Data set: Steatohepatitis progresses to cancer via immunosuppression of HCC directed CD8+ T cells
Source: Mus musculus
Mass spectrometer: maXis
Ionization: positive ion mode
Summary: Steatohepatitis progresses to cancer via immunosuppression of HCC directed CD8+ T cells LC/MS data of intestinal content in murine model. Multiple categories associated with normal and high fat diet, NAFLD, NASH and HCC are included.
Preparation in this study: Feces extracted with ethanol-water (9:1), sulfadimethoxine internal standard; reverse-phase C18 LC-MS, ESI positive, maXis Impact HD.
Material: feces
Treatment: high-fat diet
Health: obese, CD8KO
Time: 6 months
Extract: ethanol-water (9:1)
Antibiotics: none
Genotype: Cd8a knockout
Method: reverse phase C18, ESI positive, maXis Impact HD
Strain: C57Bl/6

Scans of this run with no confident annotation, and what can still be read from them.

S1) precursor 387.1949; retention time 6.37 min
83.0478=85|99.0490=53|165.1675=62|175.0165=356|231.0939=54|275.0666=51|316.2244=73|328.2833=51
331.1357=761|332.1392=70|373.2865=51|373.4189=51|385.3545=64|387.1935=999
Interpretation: C21H27N2O5+; most likely C21H26N2O5 as [M+H]+. No structure assigned.

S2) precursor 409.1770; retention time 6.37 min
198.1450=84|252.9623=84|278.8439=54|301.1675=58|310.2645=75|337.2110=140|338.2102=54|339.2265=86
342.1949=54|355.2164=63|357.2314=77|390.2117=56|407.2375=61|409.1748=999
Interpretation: Tentative composition C21H26N2NaO5+. This ion alone may not settle the call.

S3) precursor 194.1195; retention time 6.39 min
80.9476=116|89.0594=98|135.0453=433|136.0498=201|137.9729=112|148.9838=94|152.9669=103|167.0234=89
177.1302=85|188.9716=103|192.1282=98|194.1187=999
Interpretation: Tentative composition C11H16NO2+. This scan alone may not settle the call.

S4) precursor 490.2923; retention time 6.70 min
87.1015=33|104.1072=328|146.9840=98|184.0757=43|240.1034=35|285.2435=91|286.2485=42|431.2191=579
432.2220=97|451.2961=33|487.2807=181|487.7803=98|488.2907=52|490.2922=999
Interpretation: Likely the lipid LPC 14:0 (C22H46NO7P, [M+Na]+).
Assigned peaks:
  490.2922 precursor
  431.2191 C19H37NaO7P+
  285.2435 C17H33O3+
  104.1072 C5H14NO+

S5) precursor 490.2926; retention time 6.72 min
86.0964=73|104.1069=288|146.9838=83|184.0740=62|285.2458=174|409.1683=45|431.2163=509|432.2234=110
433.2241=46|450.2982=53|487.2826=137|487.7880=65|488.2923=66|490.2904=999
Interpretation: Likely the lipid LPC 14:0 (C22H46NO7P, [M+Na]+).
Assigned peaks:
  490.2904 precursor
  431.2163 C19H37NaO7P+
  285.2458 C17H33O3+
  104.1069 C5H14NO+
  86.0964 C5H12N+

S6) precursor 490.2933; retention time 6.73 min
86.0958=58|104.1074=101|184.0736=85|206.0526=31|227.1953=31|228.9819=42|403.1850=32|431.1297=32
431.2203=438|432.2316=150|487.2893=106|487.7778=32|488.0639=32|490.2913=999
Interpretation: Likely the lipid LPC 14:0 (C22H46NO7P, [M+Na]+).
Assigned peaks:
  490.2913 precursor
  431.2203 C19H37NaO7P+
  403.1850 C17H33NaO7P+
  104.1074 C5H14NO+
  86.0958 C5H12N+

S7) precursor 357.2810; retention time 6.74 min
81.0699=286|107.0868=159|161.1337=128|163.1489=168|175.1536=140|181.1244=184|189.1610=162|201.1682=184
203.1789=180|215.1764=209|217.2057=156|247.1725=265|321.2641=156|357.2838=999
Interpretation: Composition C24H37O2+; not identified further.

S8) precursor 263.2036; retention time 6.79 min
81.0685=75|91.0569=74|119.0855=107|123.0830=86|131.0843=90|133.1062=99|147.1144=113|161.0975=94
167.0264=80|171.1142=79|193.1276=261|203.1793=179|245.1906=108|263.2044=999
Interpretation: Tentative composition C17H27O2+.
